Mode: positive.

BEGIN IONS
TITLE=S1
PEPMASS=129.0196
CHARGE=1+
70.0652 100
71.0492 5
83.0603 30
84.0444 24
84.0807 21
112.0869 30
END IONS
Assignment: No confident match or formula. RT = 15 s

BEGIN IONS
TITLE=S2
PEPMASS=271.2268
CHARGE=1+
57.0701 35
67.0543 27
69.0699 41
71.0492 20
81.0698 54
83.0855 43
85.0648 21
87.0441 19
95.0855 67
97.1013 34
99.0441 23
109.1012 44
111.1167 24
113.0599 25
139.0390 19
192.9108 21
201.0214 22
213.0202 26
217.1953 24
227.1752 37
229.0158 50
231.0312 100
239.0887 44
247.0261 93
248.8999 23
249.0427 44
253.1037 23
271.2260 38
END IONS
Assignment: Mass differences fit 3 H2O to 217.1953. Small ions: 113.0599 C6H9O2+, 111.1167 C8H15+, 109.1012 C8H13+, 99.0441 C5H7O2+, 97.1013 C7H13+, 95.0855 C7H11+, 87.0441 C4H7O2+, 85.0648 C5H9O+, 83.0855 C6H11+, 81.0698 C6H9+, 71.0492 C4H7O+, 69.0699 C5H9+, 67.0543 C5H7+, 57.0701 C4H9+. RT = 39 s

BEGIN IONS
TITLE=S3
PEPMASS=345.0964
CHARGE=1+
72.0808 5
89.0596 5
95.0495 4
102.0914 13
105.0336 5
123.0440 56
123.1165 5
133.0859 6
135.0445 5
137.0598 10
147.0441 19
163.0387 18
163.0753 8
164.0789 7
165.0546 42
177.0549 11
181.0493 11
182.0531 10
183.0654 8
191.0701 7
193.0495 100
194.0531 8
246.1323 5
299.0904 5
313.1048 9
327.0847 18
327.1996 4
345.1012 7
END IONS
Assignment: Ion C18H17O7+, likely [M+H]+ of C18H16O7; structure open. Estimated probability 0.81. RT = 39 s.
Peak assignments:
  m/z 299.0904 C17H15O5+
  m/z 193.0495 C10H9O4+
  m/z 191.0701 C11H11O3+
  m/z 183.0654 C9H11O4+
  m/z 181.0493 C9H9O4+
  m/z 177.0549 C10H9O3+
  m/z 165.0546 C9H9O3+
  m/z 163.0753 C10H11O2+
  m/z 163.0387 C9H7O3+
  m/z 147.0441 C9H7O2+
  m/z 137.0598 C8H9O2+
  m/z 135.0445 C8H7O2+
  m/z 123.0440 C7H7O2+
  m/z 105.0336 C7H5O+
  m/z 95.0495 C6H7O+
  m/z 89.0596 C4H9O2+

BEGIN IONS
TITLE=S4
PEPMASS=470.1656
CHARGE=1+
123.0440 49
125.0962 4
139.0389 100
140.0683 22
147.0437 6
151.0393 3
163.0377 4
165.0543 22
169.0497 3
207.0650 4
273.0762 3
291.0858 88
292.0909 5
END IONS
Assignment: [M+NH4]+ of C21H24O11; a weak lead is Catechin 7-O-glucopyranoside, OCC1OC(Oc2cc(O)c3c(c2)OC(c2ccc(O)c(O)c2)C(O)C3)C(O)C(O)C1O or something close to it. Class: Flavonoids. Estimated probability 0.53. RT = 44 s.
Peak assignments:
  m/z 291.0858 C15H15O6+
  m/z 207.0650 C11H11O4+
  m/z 165.0543 C9H9O3+
  m/z 147.0437 C9H7O2+
  m/z 139.0389 C7H7O3+
  m/z 123.0440 C7H7O2+
Structure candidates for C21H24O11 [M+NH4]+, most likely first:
  0.38 Catechin 7-O-glucopyranoside, OCC1OC(Oc2cc(O)c3c(c2)OC(c2ccc(O)c(O)c2)C(O)C3)C(O)C(O)C1O
  0.11 Catechin 3-O-glucose, OCC1OC(OC2Cc3c(O)cc(O)cc3OC2c2ccc(O)c(O)c2)C(O)C(O)C1O
  0.10 Catechin-5-O-glucoside, OCC1OC(Oc2cc(O)cc3c2CC(O)C(c2ccc(O)c(O)c2)O3)C(O)C(O)C1O
  0.04 Catechin 3'-glucoside, OCC1OC(Oc2cc(C3Oc4cc(O)cc(O)c4CC3O)ccc2O)C(O)C(O)C1O
  0.04 Catechin 4'-O-glucopyranoside, OCC1OC(Oc2ccc(C3Oc4cc(O)cc(O)c4CC3O)cc2O)C(O)C(O)C1O
  0.33 other

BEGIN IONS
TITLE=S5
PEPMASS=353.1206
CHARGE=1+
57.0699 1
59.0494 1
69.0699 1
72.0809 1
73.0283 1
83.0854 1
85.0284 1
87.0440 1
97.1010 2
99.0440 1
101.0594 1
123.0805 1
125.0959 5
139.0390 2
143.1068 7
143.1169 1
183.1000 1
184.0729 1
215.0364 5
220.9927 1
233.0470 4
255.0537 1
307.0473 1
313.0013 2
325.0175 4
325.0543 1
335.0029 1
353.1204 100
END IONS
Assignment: Best ion formula, uncertain: C15H22NaO8+. Estimated probability 0.65. RT = 45 s.
Peak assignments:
  m/z 353.1204 C15H22NaO8+ (precursor)
  m/z 184.0729 C9H12O4+•
  m/z 183.1000 C8H16NaO3+
  m/z 143.1068 C8H15O2+
  m/z 139.0390 C7H7O3+
  m/z 123.0805 C8H11O+
  m/z 101.0594 C5H9O2+
  m/z 99.0440 C5H7O2+
  m/z 97.1010 C7H13+
  m/z 87.0440 C4H7O2+
  m/z 85.0284 C4H5O2+
  m/z 83.0854 C6H11+
  m/z 73.0283 C3H5O2+
  m/z 69.0699 C5H9+
  m/z 59.0494 C3H7O+
  m/z 57.0699 C4H9+

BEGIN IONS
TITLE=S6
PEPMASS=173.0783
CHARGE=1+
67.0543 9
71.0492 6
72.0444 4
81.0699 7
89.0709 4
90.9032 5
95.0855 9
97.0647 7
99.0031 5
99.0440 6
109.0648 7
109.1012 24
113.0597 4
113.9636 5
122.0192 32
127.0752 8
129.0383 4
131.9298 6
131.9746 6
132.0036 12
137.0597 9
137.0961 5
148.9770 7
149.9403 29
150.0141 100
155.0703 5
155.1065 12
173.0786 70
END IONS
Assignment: Best ion formula, uncertain: C6H14NaO4+. This scan alone may not settle the call. Some main peaks are unassigned, so the spectrum may be mixed. RT = 88 s

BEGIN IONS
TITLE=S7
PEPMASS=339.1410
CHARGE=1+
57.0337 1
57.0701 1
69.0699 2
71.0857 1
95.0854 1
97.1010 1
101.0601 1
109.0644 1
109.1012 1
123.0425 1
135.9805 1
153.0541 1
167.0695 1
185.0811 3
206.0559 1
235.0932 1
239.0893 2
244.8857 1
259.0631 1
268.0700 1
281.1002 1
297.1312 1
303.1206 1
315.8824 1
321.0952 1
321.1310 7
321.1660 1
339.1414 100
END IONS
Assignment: Best ion formula, uncertain: C15H24NaO7+. Estimated probability 0.88. RT = 100 s.
Peak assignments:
  m/z 339.1414 C15H24NaO7+ (precursor)
  m/z 321.1310 C15H22NaO6+
  m/z 297.1312 C13H22NaO6+
  m/z 281.1002 C12H18NaO6+
  m/z 239.0893 C10H16NaO5+
  m/z 235.0932 C11H16NaO4+
  m/z 185.0811 C9H13O4+
  m/z 167.0695 C9H11O3+
  m/z 153.0541 C8H9O3+
  m/z 123.0425 C5H8NaO2+
  m/z 109.1012 C8H13+
  m/z 109.0644 C7H9O+
  m/z 101.0601 C5H9O2+
  m/z 97.1010 C7H13+
  m/z 95.0854 C7H11+
  m/z 71.0857 C5H11+
  m/z 69.0699 C5H9+
  m/z 57.0701 C4H9+
  m/z 57.0337 C3H5O+

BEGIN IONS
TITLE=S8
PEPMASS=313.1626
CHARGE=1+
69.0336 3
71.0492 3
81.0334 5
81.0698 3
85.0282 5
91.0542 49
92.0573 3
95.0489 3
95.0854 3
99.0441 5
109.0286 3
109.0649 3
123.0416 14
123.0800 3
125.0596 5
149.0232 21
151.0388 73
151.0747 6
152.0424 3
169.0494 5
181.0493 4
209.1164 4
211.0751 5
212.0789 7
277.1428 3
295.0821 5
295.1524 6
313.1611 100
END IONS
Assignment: Best ion formula, uncertain: C14H26NaO6+. This scan alone may not settle the call. Estimated probability 0.70. RT = 156 s.
Peak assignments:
  m/z 313.1611 C14H26NaO6+ (precursor)
  m/z 295.1524 C14H24NaO5+
  m/z 209.1164 C12H17O3+
  m/z 169.0494 C8H9O4+
  m/z 151.0747 C9H11O2+
  m/z 151.0388 C8H7O3+
  m/z 125.0596 C7H9O2+
  m/z 123.0800 C8H11O+
  m/z 123.0416 C5H8NaO2+
  m/z 109.0649 C7H9O+
  m/z 109.0286 C6H5O2+
  m/z 99.0441 C5H7O2+
  m/z 95.0489 C6H7O+
  m/z 91.0542 C7H7+
  m/z 85.0282 C4H5O2+
  m/z 81.0334 C5H5O+
  m/z 71.0492 C4H7O+
  m/z 69.0336 C4H5O+

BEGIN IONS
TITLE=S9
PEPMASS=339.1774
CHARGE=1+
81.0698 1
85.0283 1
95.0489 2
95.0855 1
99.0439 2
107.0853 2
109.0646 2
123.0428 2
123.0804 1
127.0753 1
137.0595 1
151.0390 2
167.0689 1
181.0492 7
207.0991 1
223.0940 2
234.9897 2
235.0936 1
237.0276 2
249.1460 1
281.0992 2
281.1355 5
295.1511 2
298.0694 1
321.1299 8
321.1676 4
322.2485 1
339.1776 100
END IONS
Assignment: Best ion formula, uncertain: C16H28NaO6+. Estimated probability 0.53. RT = 159 s.
Peak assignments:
  m/z 339.1776 C16H28NaO6+ (precursor)
  m/z 321.1676 C16H26NaO5+
  m/z 295.1511 C14H24NaO5+
  m/z 281.1355 C13H22NaO5+
  m/z 281.0992 C12H18NaO6+
  m/z 249.1460 C13H22NaO3+
  m/z 235.0936 C11H16NaO4+
  m/z 223.0940 C10H16NaO4+
  m/z 207.0991 C10H16NaO3+
  m/z 181.0492 C9H9O4+
  m/z 151.0390 C8H7O3+
  m/z 137.0595 C8H9O2+
  m/z 127.0753 C7H11O2+
  m/z 123.0804 C8H11O+
  m/z 109.0646 C7H9O+
  m/z 107.0853 C8H11+
  m/z 99.0439 C5H7O2+
  m/z 95.0855 C7H11+
  m/z 95.0489 C6H7O+
  m/z 85.0283 C4H5O2+
  m/z 81.0698 C6H9+

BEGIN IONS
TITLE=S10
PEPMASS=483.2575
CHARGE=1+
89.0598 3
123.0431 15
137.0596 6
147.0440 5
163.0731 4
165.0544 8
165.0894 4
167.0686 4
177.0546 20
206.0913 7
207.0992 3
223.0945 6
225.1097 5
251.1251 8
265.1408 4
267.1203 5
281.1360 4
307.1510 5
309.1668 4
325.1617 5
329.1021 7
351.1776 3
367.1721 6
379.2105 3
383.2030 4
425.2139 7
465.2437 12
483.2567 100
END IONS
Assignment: Ion C23H40NaO9+, likely [M+Na]+ of C23H40O9; structure open. Estimated probability 0.79. RT = 229 s.
Peak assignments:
  m/z 483.2567 C23H40NaO9+ (precursor)
  m/z 425.2139 C20H34NaO8+
  m/z 383.2030 C18H32NaO7+
  m/z 379.2105 C21H31O6+
  m/z 367.1721 C17H28NaO7+
  m/z 351.1776 C17H28NaO6+
  m/z 325.1617 C15H26NaO6+
  m/z 309.1668 C15H26NaO5+
  m/z 307.1510 C15H24NaO5+
  m/z 281.1360 C13H22NaO5+
  m/z 267.1203 C12H20NaO5+
  m/z 265.1408 C13H22NaO4+
  m/z 251.1251 C12H20NaO4+
  m/z 225.1097 C10H18NaO4+
  m/z 223.0945 C10H16NaO4+
  m/z 207.0992 C10H16NaO3+
  m/z 177.0546 C10H9O3+
  m/z 167.0686 C7H12NaO3+
  m/z 165.0894 C8H14NaO2+
  m/z 165.0544 C9H9O3+
  m/z 163.0731 C8H12NaO2+
  m/z 147.0440 C9H7O2+
  m/z 137.0596 C8H9O2+
  m/z 123.0431 C7H7O2+
  m/z 89.0598 C4H9O2+

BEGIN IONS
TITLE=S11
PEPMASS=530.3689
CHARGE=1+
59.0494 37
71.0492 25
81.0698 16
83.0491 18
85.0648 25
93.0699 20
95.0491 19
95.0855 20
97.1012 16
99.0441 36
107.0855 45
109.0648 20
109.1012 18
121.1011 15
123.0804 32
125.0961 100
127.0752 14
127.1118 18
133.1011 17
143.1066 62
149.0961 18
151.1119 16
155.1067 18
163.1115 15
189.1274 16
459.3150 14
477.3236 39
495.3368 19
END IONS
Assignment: Ion C28H52NO8+, likely [M+NH4]+ of C28H48O8; structure open. This scan alone may not settle the call. Estimated probability 0.72. RT = 310 s.
Peak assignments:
  m/z 189.1274 C13H17O+
  m/z 163.1115 C11H15O+
  m/z 155.1067 C9H15O2+
  m/z 151.1119 C10H15O+
  m/z 149.0961 C10H13O+
  m/z 143.1066 C8H15O2+
  m/z 133.1011 C10H13+
  m/z 127.1118 C8H15O+
  m/z 127.0752 C7H11O2+
  m/z 123.0804 C8H11O+
  m/z 109.1012 C8H13+
  m/z 109.0648 C7H9O+
  m/z 107.0855 C8H11+
  m/z 99.0441 C5H7O2+
  m/z 97.1012 C7H13+
  m/z 95.0855 C7H11+
  m/z 95.0491 C6H7O+
  m/z 93.0699 C7H9+
  m/z 85.0648 C5H9O+
  m/z 83.0491 C5H7O+
  m/z 81.0698 C6H9+
  m/z 71.0492 C4H7O+
  m/z 59.0494 C3H7O+

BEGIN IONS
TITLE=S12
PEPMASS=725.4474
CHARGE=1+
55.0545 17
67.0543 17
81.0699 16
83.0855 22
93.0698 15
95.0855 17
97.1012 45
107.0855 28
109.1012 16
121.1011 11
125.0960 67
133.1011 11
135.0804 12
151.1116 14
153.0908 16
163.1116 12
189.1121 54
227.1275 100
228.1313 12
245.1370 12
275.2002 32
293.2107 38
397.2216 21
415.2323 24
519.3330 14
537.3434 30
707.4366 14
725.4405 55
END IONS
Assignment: Tentative formulas, best first: C39H65O12+ 0.85. If right, neutral C39H64O12, [M+H]+. If C39H65O12+: peaks explained: 707.4366 C39H63O11+, 537.3434 C30H49O8+, 519.3330 C30H47O7+, 415.2323 C21H35O8+, 397.2216 C21H33O7+, 293.2107 C18H29O3+, 275.2002 C18H27O2+, 227.1275 C12H19O4+, 189.1121 C9H17O4+, 163.1116 C11H15O+, 153.0908 C9H13O2+, 151.1116 C10H15O+, 135.0804 C9H11O+, 133.1011 C10H13+, 109.1012 C8H13+, 107.0855 C8H11+, 97.1012 C7H13+, 95.0855 C7H11+, 93.0698 C7H9+, 83.0855 C6H11+, 81.0699 C6H9+, 67.0543 C5H7+, 55.0545 C4H7+. Mass differences fit H2O to 707.4366. RT = 388 s

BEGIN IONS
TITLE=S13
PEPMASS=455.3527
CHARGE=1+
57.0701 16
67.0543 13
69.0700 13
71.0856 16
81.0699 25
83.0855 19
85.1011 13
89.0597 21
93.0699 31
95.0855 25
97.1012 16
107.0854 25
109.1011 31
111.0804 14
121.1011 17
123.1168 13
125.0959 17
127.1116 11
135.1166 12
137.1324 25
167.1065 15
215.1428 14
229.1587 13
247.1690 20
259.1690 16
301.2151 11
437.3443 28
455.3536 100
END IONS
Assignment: Ion C30H47O3+, likely [M+H]+ of C30H46O3; structure open. Estimated probability 0.74. RT = 399 s.
Peak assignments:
  m/z 455.3536 C30H47O3+ (precursor)
  m/z 301.2151 C20H29O2+
  m/z 259.1690 C17H23O2+
  m/z 247.1690 C16H23O2+
  m/z 229.1587 C16H21O+
  m/z 215.1428 C15H19O+
  m/z 167.1065 C10H15O2+
  m/z 137.1324 C10H17+
  m/z 135.1166 C10H15+
  m/z 127.1116 C8H15O+
  m/z 123.1168 C9H15+
  m/z 111.0804 C7H11O+
  m/z 109.1011 C8H13+
  m/z 107.0854 C8H11+
  m/z 97.1012 C7H13+
  m/z 95.0855 C7H11+
  m/z 93.0699 C7H9+
  m/z 85.1011 C6H13+
  m/z 83.0855 C6H11+
  m/z 81.0699 C6H9+
  m/z 71.0856 C5H11+
  m/z 69.0700 C5H9+
  m/z 67.0543 C5H7+
  m/z 57.0701 C4H9+

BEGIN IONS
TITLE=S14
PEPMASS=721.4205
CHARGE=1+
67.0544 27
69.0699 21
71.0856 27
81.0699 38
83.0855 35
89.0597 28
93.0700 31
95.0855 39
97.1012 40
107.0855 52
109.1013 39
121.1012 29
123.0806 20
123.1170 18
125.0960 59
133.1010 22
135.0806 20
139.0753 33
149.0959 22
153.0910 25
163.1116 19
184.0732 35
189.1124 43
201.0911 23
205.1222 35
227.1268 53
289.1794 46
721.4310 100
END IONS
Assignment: Small ions: 163.1116 C11H15O+, 153.0910 C9H13O2+, 149.0959 C10H13O+, 139.0753 C8H11O2+, 135.0806 C9H11O+, 133.1010 C10H13+, 123.1170 C9H15+, 123.0806 C8H11O+, 109.1013 C8H13+, 107.0855 C8H11+, 97.1012 C7H13+, 95.0855 C7H11+, 93.0700 C7H9+, 89.0597 C4H9O2+, 83.0855 C6H11+, 81.0699 C6H9+, 71.0856 C5H11+, 69.0699 C5H9+, 67.0544 C5H7+. RT = 402 s

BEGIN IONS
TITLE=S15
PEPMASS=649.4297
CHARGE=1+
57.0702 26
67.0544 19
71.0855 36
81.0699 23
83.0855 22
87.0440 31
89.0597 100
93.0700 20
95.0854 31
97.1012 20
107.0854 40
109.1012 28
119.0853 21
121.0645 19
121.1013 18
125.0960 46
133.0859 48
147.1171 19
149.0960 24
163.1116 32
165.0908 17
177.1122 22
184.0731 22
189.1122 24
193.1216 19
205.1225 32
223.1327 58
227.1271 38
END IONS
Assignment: Tentative formulas, best first: C37H61O9+ 0.69. If right, neutral C37H60O9, [M+H]+. If C37H61O9+: peaks explained: 227.1271 C12H19O4+, 223.1327 C13H19O3+, 205.1225 C13H17O2+, 193.1216 C12H17O2+, 189.1122 C9H17O4+, 165.0908 C10H13O2+, 163.1116 C11H15O+, 149.0960 C10H13O+, 147.1171 C11H15+, 121.0645 C8H9O+, 119.0853 C9H11+, 109.1012 C8H13+, 107.0854 C8H11+, 97.1012 C7H13+, 95.0854 C7H11+, 93.0700 C7H9+, 87.0440 C4H7O2+, 83.0855 C6H11+, 81.0699 C6H9+, 71.0855 C5H11+, 67.0544 C5H7+, 57.0702 C4H9+. RT = 402 s

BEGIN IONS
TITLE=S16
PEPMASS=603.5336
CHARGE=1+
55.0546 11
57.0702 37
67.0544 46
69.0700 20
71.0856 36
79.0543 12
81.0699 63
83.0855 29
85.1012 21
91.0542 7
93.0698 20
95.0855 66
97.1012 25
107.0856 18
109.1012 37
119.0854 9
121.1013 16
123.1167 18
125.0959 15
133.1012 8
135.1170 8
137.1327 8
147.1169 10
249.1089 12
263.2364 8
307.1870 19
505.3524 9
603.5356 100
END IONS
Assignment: Ion C39H71O4+, likely [M+H-H2O]+ of C39H72O5; structure open. Class: Glycerolipids. Estimated probability 0.88. RT = 475 s.
Peak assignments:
  m/z 603.5356 C39H71O4+ (precursor)
  m/z 263.2364 C18H31O+
  m/z 147.1169 C11H15+
  m/z 137.1327 C10H17+
  m/z 135.1170 C10H15+
  m/z 133.1012 C10H13+
  m/z 123.1167 C9H15+
  m/z 119.0854 C9H11+
  m/z 109.1012 C8H13+
  m/z 107.0856 C8H11+
  m/z 97.1012 C7H13+
  m/z 95.0855 C7H11+
  m/z 93.0698 C7H9+
  m/z 91.0542 C7H7+
  m/z 85.1012 C6H13+
  m/z 83.0855 C6H11+
  m/z 81.0699 C6H9+
  m/z 79.0543 C6H7+
  m/z 71.0856 C5H11+
  m/z 69.0700 C5H9+
  m/z 67.0544 C5H7+
  m/z 57.0702 C4H9+
  m/z 55.0546 C4H7+

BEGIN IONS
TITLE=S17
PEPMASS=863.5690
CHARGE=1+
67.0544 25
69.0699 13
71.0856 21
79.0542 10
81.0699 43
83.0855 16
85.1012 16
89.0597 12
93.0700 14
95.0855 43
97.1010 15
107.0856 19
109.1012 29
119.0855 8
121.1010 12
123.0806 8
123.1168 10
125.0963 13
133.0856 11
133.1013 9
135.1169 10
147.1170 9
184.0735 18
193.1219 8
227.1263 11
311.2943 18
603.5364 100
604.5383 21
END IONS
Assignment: Small ions: 147.1170 C11H15+, 135.1169 C10H15+, 133.1013 C10H13+, 133.0856 C6H13O3+, 123.1168 C9H15+, 123.0806 C8H11O+, 119.0855 C9H11+, 109.1012 C8H13+, 107.0856 C8H11+, 97.1010 C7H13+, 95.0855 C7H11+, 93.0700 C7H9+, 89.0597 C4H9O2+, 85.1012 C6H13+, 83.0855 C6H11+, 81.0699 C6H9+, 79.0542 C6H7+, 71.0856 C5H11+, 69.0699 C5H9+, 67.0544 C5H7+. RT = 494 s

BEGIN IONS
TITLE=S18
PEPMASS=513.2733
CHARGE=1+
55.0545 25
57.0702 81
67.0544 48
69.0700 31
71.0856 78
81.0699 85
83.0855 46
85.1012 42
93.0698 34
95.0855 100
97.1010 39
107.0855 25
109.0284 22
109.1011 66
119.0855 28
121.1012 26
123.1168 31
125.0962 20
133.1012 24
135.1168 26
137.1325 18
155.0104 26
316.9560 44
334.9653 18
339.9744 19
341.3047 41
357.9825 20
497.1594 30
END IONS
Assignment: Tentative formulas, best first: C23H47O8P2+ 0.17. Small ions: 137.1325 C10H17+, 135.1168 C10H15+, 133.1012 C10H13+, 123.1168 C9H15+, 119.0855 C9H11+, 109.1011 C8H13+, 109.0284 C6H5O2+, 107.0855 C8H11+, 97.1010 C7H13+, 95.0855 C7H11+, 93.0698 C7H9+, 85.1012 C6H13+, 83.0855 C6H11+, 81.0699 C6H9+, 71.0856 C5H11+, 69.0700 C5H9+, 67.0544 C5H7+, 57.0702 C4H9+, 55.0545 C4H7+. RT = 495 s

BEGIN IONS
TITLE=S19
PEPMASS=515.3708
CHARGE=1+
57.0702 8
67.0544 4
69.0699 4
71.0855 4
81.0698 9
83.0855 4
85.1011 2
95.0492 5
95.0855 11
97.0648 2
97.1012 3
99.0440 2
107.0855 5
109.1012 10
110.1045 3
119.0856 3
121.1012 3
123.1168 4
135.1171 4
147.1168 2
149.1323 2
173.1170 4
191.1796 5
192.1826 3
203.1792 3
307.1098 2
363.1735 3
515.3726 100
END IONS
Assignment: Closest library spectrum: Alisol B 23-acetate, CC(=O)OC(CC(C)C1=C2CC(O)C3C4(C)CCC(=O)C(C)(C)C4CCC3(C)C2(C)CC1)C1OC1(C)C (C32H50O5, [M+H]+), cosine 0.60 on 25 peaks; too weak to name it. Tentative formulas, best first: C30H52NaO5+ 0.11. Small ions: 173.1170 C9H17O3+, 149.1323 C11H17+, 147.1168 C11H15+, 135.1171 C10H15+, 123.1168 C9H15+, 119.0856 C9H11+, 109.1012 C8H13+, 107.0855 C8H11+, 99.0440 C5H7O2+, 97.1012 C7H13+, 97.0648 C6H9O+, 95.0855 C7H11+, 95.0492 C6H7O+, 85.1011 C6H13+, 83.0855 C6H11+, 81.0698 C6H9+, 71.0855 C5H11+, 69.0699 C5H9+, 67.0544 C5H7+, 57.0702 C4H9+. RT = 503 s

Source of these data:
Instrument: Q Exactive
Sample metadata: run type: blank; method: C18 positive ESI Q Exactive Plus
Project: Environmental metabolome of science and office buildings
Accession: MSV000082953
